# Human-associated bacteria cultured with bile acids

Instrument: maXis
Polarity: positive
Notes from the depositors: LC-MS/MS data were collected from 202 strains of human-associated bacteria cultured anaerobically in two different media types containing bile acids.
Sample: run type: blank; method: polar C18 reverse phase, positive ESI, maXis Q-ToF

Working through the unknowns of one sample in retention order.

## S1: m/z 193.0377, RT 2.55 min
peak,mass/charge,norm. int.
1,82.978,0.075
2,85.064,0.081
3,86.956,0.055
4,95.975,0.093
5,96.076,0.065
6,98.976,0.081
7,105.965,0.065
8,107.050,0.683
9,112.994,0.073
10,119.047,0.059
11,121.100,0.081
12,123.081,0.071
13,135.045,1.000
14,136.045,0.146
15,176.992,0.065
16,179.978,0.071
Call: No annotation.

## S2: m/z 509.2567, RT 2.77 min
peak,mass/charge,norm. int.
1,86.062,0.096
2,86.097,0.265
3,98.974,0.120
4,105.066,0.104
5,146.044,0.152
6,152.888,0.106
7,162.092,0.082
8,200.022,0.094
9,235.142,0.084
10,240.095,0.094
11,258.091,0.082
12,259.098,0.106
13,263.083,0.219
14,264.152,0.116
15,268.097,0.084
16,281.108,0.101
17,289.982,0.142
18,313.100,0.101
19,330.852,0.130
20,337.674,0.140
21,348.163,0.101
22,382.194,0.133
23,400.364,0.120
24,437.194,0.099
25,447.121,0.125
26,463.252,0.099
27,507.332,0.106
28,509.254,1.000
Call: Mass differences fit CH2O2 to 463.252. By mass alone: 105.066 C3H9N2O2+.

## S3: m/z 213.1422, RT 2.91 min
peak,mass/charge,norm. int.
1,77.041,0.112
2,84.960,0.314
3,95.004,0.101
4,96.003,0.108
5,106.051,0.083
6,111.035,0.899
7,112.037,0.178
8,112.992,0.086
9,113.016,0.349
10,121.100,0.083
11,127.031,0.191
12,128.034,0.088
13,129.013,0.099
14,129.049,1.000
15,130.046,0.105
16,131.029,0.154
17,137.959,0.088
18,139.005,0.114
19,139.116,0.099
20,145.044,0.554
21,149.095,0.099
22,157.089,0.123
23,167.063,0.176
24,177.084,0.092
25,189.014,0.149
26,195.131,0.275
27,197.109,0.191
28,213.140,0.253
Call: Mass differences fit H2O to 195.131.

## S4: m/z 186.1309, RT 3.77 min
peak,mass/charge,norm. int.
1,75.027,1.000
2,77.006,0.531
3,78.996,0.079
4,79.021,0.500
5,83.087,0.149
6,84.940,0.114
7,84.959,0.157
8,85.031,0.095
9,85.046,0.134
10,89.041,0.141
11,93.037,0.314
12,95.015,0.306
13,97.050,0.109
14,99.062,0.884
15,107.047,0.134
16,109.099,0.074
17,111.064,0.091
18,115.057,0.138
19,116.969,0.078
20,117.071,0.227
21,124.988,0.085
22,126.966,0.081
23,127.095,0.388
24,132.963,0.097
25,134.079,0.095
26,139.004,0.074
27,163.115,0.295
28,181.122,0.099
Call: Ion formula probably C10H20NS+. Some main peaks are unassigned, so the spectrum may be mixed.

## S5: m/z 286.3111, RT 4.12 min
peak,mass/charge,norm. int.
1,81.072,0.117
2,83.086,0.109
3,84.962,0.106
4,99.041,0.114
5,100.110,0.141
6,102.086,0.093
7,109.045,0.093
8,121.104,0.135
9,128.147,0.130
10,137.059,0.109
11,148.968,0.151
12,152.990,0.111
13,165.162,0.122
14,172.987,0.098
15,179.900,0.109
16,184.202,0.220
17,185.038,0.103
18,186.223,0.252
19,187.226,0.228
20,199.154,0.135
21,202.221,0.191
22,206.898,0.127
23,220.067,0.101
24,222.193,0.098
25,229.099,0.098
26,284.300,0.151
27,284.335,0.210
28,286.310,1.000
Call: By mass alone: 83.086 C6H11+.

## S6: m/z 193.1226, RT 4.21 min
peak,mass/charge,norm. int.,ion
1,77.039,0.105,C6H5+ (loss of C6H12O2)
2,79.053,0.054,C6H7+ (loss of C6H10O2)
3,84.081,0.050,
4,84.959,0.044,
5,92.897,0.046,
6,107.051,0.523,
7,110.096,0.038,
8,115.043,0.078,
9,122.099,0.051,
10,128.985,0.051,
11,135.044,1.000,C8H7O2+ (loss of C4H10)
12,136.050,0.156,
13,140.995,0.046,
14,141.963,0.066,
15,147.098,0.038,
16,164.940,0.035,
17,168.982,0.071,
18,177.079,0.048,
19,178.131,0.071,
20,182.971,0.039,
21,190.967,0.050,
Call: C12H17O2+; most likely C12H16O2 as [M+H]+. No structure assigned. Estimated probability 0.72.

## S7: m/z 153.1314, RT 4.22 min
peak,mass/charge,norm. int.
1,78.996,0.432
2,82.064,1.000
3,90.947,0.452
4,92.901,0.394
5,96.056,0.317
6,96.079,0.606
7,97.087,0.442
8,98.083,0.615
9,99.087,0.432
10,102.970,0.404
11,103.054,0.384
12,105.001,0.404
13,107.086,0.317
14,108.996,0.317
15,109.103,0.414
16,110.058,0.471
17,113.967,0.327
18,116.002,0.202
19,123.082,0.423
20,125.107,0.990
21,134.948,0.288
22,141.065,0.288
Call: Unknown.

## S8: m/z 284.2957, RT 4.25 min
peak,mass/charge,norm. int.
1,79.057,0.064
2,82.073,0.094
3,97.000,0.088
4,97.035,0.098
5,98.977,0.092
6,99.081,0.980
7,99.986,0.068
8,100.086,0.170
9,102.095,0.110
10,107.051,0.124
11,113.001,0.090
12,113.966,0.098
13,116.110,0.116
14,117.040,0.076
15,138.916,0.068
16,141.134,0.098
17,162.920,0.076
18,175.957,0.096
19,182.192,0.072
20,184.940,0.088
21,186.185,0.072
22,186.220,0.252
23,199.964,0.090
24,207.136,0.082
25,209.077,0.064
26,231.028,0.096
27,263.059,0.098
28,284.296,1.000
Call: Ion formula probably C18H38NO+.

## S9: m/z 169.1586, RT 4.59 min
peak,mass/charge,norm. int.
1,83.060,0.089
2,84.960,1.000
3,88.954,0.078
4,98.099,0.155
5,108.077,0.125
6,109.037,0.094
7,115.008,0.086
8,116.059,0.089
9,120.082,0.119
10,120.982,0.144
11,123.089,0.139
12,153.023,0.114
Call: Not annotated.

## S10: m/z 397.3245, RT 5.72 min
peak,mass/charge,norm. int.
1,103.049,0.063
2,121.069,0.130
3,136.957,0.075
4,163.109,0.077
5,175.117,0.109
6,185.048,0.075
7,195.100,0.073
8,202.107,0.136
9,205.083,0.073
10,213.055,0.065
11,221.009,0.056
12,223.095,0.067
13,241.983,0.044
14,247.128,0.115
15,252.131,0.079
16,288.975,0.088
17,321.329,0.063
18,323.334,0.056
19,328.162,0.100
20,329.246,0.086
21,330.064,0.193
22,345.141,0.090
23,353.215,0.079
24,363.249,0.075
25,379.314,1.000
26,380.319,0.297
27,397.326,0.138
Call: Mass differences fit H2O to 379.314. Formula candidates: C23H45N2OS+ (score 0.09, explains 19%).

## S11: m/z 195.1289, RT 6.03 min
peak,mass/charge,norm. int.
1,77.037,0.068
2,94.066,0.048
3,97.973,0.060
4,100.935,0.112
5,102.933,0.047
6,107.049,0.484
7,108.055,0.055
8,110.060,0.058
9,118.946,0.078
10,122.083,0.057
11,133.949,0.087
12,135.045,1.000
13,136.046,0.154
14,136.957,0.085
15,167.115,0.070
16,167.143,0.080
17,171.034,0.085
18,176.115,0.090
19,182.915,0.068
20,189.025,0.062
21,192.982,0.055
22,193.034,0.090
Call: Unassigned.

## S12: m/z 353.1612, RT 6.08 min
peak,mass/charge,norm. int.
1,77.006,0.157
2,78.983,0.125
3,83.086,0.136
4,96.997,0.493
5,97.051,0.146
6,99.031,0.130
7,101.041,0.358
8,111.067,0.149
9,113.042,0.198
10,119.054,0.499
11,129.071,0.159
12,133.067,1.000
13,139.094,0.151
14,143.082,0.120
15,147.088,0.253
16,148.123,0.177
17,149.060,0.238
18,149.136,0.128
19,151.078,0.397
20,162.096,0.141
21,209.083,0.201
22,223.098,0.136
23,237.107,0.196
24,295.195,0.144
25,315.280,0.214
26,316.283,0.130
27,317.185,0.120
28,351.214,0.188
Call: Mass differences fit HCl to 317.185. By mass alone: 83.086 C6H11+.

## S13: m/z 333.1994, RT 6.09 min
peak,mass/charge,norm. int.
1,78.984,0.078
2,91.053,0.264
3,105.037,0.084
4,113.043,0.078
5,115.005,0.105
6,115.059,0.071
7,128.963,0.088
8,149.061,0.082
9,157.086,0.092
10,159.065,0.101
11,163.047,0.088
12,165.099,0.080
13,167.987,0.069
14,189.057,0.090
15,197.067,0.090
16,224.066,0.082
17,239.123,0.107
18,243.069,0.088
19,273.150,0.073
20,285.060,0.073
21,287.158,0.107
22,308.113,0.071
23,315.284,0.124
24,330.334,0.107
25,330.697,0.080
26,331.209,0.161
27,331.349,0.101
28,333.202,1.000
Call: Mass differences fit C2H6O to 287.158.

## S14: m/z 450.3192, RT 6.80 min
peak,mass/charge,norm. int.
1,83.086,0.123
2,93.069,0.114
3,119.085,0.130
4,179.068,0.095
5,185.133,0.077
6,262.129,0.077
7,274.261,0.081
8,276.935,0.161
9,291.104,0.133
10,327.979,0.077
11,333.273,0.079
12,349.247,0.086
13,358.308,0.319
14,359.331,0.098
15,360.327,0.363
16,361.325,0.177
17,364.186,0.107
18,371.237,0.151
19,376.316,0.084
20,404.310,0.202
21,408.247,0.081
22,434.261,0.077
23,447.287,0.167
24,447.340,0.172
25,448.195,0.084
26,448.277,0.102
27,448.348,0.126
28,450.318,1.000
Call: By mass alone: 119.085 C9H11+, 93.069 C7H9+, 83.086 C6H11+.

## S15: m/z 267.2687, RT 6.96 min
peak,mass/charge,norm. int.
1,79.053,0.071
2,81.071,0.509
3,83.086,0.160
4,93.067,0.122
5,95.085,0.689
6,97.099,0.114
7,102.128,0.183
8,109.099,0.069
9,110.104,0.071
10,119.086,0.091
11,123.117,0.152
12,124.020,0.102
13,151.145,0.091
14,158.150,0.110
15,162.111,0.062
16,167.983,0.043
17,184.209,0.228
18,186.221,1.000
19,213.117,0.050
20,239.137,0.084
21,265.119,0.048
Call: The ion is C18H35O+. Some main peaks are unassigned, so the spectrum may be mixed.
